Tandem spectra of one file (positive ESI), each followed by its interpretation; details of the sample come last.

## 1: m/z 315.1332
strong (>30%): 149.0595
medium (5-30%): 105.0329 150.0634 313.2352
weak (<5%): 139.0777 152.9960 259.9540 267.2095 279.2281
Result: Candidate ion formulas, none certain: C17H19N2O4+ 0.35. Retention 5.6 min.

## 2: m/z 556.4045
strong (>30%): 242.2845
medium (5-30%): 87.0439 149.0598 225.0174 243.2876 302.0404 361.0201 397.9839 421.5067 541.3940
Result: Fragments with one fitting formula: 87.0439 C4H7O2+. Candidate ion formulas, none certain: C27H58NO10+ 0.13. Retention 5.9 min.

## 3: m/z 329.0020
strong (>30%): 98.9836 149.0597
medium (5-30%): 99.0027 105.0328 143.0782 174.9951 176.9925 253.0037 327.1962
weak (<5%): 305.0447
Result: Ion formula probably C16H10O4PS+. Retention 4.8 min.

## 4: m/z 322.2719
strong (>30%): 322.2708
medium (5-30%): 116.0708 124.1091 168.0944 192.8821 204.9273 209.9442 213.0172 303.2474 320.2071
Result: Ion formula C18H37NNaO2+; adduct and structure open. Another ion of the same compound would help confirm this. Retention 5.7 min.

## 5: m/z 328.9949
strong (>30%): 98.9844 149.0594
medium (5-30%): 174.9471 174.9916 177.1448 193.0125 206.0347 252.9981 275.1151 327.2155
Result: Candidate ion formulas, none certain: C10H12NaO7P2+ 0.11. Retention 4.8 min.

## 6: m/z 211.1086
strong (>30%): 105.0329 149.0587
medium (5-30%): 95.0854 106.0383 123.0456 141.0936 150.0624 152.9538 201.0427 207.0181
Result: Fragments with one fitting formula: 95.0854 C7H11+. Retention 1.6 min.

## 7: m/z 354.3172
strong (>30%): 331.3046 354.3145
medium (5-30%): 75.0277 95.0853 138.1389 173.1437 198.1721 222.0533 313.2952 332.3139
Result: Fragments with one fitting formula: 95.0853 C7H11+. Retention 7.0 min.

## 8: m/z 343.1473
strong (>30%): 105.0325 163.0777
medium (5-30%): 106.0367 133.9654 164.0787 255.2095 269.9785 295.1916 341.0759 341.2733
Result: Candidate ion formulas, none certain: C19H23N2O2S+ 0.14. Retention 7.5 min.

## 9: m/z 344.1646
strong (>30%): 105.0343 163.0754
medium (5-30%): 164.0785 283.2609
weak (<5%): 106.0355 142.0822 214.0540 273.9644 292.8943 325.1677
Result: Candidate ion formulas, none certain: C23H22NO2+ 0.31. Retention 5.4 min.

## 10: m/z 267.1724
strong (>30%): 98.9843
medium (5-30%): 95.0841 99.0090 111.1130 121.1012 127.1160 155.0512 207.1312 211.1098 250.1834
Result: Precursor loses C4H8 to 211.1098. Fragments with one fitting formula: 121.1012 C9H13+. Candidate ion formulas, none certain: C12H28O4P+ 0.16. Retention 5.7 min.

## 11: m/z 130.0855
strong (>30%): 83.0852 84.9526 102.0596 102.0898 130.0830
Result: Ion formula probably C6H12NO2+. Retention 0.6 min.

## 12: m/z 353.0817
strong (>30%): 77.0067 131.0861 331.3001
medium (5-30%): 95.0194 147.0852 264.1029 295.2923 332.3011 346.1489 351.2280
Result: Fragments with one fitting formula: 131.0861 C10H11+. Retention 6.8 min.

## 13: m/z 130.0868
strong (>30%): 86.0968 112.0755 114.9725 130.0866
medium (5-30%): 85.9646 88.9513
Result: Ion C6H12NO2+, likely [M+H]+ of C6H11NO2; structure open. Estimated probability 0.79. Retention 1.7 min.
Fragment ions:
130.0866 = C6H12NO2+ precursor
112.0755 = C6H10NO+ (H2O lost)
86.0968 = C5H12N+ (CO2 lost)
Candidates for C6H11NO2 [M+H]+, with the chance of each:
10% Isonipecotic acid, O=C(O)C1CCNCC1
4% 1-Piperidine carboxylic acid, O=C(O)N1CCCCC1
86% something else

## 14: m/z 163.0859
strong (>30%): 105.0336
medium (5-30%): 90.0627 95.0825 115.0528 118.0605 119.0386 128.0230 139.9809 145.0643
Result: Candidate ion formulas, none certain: C9H11N2O+ 0.21. Retention 3.2 min.

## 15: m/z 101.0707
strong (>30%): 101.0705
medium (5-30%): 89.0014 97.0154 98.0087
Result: Ion formula probably C4H9N2O+. Retention 7.7 min.

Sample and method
Acquired on: maXis
Study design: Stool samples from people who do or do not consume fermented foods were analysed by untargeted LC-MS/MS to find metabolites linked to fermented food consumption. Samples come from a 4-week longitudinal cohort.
Run type: blank
Title: Danone fermentation study
Repository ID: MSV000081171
